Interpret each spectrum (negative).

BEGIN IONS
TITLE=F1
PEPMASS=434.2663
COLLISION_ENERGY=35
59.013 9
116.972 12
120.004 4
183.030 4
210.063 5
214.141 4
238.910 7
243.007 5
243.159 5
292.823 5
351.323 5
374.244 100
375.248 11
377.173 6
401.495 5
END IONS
Ion formula probably C23H36N3O5-. A better scan would help confirm this. (p = 0.88). RT 8.7 min.
Annotated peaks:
- 59.013: C2H3O2-
- 243.159: C13H23O4-
- 374.244: C21H32N3O3- loss of C2H4O2

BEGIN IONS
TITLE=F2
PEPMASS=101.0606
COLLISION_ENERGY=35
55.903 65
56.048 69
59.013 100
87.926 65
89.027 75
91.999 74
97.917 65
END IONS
Ion formula probably C5H9O2-. Much of the strong signal is not assigned to this ion. The spectrum may be mixed. RT 8.7 min.

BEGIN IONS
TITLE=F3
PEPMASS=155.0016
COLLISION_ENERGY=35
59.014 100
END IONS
Ion formula probably C3H7O5S-. This spectrum alone may not be enough to confirm it. (p = 0.84). RT 8.8 min.
Annotated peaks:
- 59.014: C2H3O2- loss of CH4O3S
Ranked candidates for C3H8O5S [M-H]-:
- 45% LLQ, O=S(=O)(O)CC(O)CO
- 3% 2,2-dihydroxypropane-1-sulfonic acid, CC(O)(O)CS(=O)(=O)O
- 52% not listed

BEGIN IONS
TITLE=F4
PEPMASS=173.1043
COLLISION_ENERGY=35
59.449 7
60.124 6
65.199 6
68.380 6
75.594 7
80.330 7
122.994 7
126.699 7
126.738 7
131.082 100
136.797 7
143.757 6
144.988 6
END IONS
C6H13N4O2-; most likely C6H14N4O2 as [M-H]-. No structure assigned. (p = 0.94). RT 8.8 min.
Annotated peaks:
- 131.082: C5H11N2O2- loss of CH2N2
Ranked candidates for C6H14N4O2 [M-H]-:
- 32% Arginine, NC(N)=NCCCC(N)C(=O)O
- 68% not listed

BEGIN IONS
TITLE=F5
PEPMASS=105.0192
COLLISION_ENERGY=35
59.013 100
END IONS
Composition C3H5O4-; not identified further. A better scan would help confirm this. (p = 0.93). RT 9.0 min.
Annotated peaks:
- 59.013: C2H3O2- loss of CH2O2

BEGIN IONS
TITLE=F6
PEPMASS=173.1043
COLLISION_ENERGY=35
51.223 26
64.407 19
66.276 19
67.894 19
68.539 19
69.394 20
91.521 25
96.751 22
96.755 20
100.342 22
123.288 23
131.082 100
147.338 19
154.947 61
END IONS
C6H13N4O2-; most likely C6H14N4O2 as [M-H]-. No structure assigned. Much of the strong signal is not assigned to this ion. RT 9.0 min.

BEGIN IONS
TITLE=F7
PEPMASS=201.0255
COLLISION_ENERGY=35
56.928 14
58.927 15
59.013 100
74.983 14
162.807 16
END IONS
Likely inorganic or metal-containing ion. (p = 0.65). RT 9.1 min.

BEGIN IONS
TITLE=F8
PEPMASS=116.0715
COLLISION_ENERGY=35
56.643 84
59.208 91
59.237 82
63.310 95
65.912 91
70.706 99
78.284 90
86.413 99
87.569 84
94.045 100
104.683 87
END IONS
Ion formula probably C5H10NO2-. A better scan would help confirm this. Much of the strong signal is not assigned to this ion. RT 9.2 min.

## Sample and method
Organism: Vibrio cholerae
Acquired on: Thermo Fusion Orbitrap
This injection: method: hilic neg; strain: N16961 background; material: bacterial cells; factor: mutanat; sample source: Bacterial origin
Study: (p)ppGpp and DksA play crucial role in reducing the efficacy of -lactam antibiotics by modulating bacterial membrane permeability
